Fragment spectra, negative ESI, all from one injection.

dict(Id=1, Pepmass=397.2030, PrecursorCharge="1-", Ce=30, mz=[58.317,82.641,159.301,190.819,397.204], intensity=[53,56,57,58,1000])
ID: Ion formula probably C24H29O5-. A better scan would help confirm this. RT = 352 s

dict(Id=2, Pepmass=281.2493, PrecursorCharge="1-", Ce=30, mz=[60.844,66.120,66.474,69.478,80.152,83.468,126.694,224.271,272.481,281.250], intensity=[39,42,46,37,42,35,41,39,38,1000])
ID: Ion formula C18H33O2-; adduct and structure open. A better scan would help confirm this. RT = 343 s

dict(Id=3, Pepmass=293.1799, PrecursorCharge="1-", Ce=30, mz=[96.960,98.956,163.923,221.154,222.159,236.105,237.108,276.823,293.180], intensity=[229,5,6,9,9,7,6,30,1000], label=["HO4S-","","","","","","","","precursor"])
ID: [M-H]- of C14H30O4S; a weak lead is Myristyl sulfate, CCCCCCCCCCCCCCOS(=O)(=O)O or something close to it. Likely class: Organic sulfuric acids and derivatives. A better scan would help confirm this. (p = 0.63). RT = 344 s.
Candidates for C14H30O4S [M-H]-, with the chance of each: Myristyl sulfate, CCCCCCCCCCCCCCOS(=O)(=O)O: 0.63 | something else: 0.37

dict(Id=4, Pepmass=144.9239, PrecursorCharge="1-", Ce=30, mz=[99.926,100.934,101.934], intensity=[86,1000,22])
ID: Likely inorganic or metal-containing ion. A better scan would help confirm this. (p = 0.78). RT = 341 s

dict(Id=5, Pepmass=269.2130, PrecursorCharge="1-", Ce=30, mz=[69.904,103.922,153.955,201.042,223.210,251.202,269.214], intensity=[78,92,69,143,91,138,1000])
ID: Ion formula probably C16H29O3-. RT = 341 s

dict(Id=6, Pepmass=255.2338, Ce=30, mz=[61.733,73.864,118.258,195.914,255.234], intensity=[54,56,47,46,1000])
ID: Ion formula C16H31O2-; adduct and structure open. A better scan would help confirm this. The spectrum may be mixed. RT = 352 s

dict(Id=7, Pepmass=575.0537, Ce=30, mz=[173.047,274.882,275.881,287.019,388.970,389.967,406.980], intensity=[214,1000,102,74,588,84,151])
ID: Likely inorganic or metal-containing ion. (p = 0.80) The spectrum may be mixed. RT = 354 s

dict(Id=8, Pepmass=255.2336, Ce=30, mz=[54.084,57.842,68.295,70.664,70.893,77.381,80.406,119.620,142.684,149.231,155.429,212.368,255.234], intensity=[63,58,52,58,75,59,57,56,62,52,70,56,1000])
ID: Ion formula C16H31O2-; adduct and structure open. A better scan would help confirm this. The spectrum may be mixed. RT = 343 s

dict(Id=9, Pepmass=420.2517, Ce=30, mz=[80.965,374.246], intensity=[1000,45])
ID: Ion formula probably C22H34N3O5-. A better scan would help confirm this. Some main peaks are unassigned, so the spectrum may be mixed. RT = 347 s

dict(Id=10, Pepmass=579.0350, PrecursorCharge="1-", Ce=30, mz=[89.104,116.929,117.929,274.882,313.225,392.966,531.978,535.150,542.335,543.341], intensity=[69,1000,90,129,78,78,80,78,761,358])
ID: Likely inorganic or metal-containing ion. A better scan would help confirm this. (p = 0.78). RT = 342 s

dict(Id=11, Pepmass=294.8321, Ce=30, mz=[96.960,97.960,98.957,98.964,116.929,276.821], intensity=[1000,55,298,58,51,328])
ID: Likely inorganic or metal-containing ion. A better scan would help confirm this. (p = 0.78) The spectrum may be mixed. RT = 345 s

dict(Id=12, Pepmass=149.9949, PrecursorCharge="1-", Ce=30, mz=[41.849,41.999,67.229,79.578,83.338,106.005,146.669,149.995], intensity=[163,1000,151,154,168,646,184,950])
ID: C5N3O3-; most likely C5HN3O3 as [M-H]-. No structure assigned. RT = 350 s

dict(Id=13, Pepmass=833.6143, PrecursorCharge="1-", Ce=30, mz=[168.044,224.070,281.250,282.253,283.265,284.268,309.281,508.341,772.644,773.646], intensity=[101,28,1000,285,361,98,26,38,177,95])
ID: [M+HCOO]- of PC 36:1, C44H86NO8P. The selected precursor is its M+1 isotope peak. (p = 0.91). RT = 351 s

dict(Id=14, Pepmass=397.2273, PrecursorCharge="1-", Ce=30, mz=[66.925,96.960,365.889,397.228], intensity=[11,64,13,1000], label=["","HO4S-","","precursor"])
ID: C18H37O7S-; most likely C18H38O7S as [M-H]-. No structure assigned. (p = 0.72). RT = 346 s.
Candidates for C18H38O7S [M-H]-, with the chance of each: 2-[2-(2-dodecoxyethoxy)ethoxy]ethyl hydrogen sulfate, CCCCCCCCCCCCOCCOCCOCCOS(=O)(=O)O: 0.30 | 9,10,18-trihydroxyoctadecan-8-yl hydrogen sulfate, CCCCCCCC(OS(=O)(=O)O)C(O)C(O)CCCCCCCCO: 0.08 | 1,10,11-trihydroxyoctadecan-9-yl hydrogen sulfate, CCCCCCCC(O)C(O)C(CCCCCCCCO)OS(=O)(=O)O: 0.05 | something else: 0.57

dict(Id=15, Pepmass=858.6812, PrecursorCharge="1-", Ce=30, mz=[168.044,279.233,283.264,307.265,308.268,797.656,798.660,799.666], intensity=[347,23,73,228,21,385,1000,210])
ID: Ion formula C48H94N2O8P-; adduct and structure open. The selected precursor is its M+1 isotope peak. RT = 348 s

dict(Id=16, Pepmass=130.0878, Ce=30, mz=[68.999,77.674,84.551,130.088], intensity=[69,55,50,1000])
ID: Ion formula C6H12NO2-; adduct and structure open. A better scan would help confirm this. RT = 339 s

dict(Id=17, Pepmass=353.2010, PrecursorCharge="1-", Ce=30, mz=[96.961,114.980,142.850,194.879,198.827,353.202], intensity=[44,6,7,7,6,1000], label=["HO4S-","","","","","precursor"])
ID: C16H33O6S-; most likely C16H34O6S as [M-H]-. No structure assigned. Likely class: Organic sulfuric acids and derivatives. (p = 0.72). RT = 340 s

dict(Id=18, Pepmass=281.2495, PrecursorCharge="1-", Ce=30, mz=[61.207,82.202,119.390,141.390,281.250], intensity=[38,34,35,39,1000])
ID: Ion formula probably C18H33O2-. A better scan would help confirm this. RT = 339 s

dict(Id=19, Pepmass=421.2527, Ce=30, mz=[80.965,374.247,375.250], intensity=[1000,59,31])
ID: Ion formula probably C22H34N3O5-. The selected precursor is its M+1 isotope peak. The spectrum may be mixed. RT = 348 s

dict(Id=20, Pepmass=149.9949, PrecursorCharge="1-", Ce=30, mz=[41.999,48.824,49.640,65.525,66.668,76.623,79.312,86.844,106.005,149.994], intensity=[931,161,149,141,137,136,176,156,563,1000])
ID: C5N3O3-; most likely C5HN3O3 as [M-H]-. No structure assigned. RT = 344 s

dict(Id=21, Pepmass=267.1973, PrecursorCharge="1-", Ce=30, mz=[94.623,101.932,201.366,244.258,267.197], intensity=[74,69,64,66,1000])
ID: Ion formula C16H27O3-; adduct and structure open. A better scan would help confirm this. RT = 349 s

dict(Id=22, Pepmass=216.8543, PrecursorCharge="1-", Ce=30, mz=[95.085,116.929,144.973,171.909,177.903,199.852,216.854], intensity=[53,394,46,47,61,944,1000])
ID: Likely inorganic or metal-containing ion. (p = 0.65). RT = 343 s

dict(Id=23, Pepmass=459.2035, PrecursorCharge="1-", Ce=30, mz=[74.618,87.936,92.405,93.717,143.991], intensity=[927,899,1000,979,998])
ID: Ion formula probably C25H31O8-. A better scan would help confirm this. Some main peaks are unassigned, so the spectrum may be mixed. RT = 355 s

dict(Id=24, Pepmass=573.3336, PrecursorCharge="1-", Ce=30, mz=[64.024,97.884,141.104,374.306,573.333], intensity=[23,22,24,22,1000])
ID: Ion formula probably C26H53O11S-. A better scan would help confirm this. RT = 354 s

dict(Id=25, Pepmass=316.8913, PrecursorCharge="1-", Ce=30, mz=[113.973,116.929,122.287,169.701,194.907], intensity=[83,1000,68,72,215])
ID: Likely inorganic or metal-containing ion. A better scan would help confirm this. (p = 0.78). RT = 345 s

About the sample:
Acquired on: Thermo Orbitrap Exploris 120
Treatment: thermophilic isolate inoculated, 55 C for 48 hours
Method: negative ion mode
Group: thermophile
Strain: isolate FR1
Material: sterilized milk culture
This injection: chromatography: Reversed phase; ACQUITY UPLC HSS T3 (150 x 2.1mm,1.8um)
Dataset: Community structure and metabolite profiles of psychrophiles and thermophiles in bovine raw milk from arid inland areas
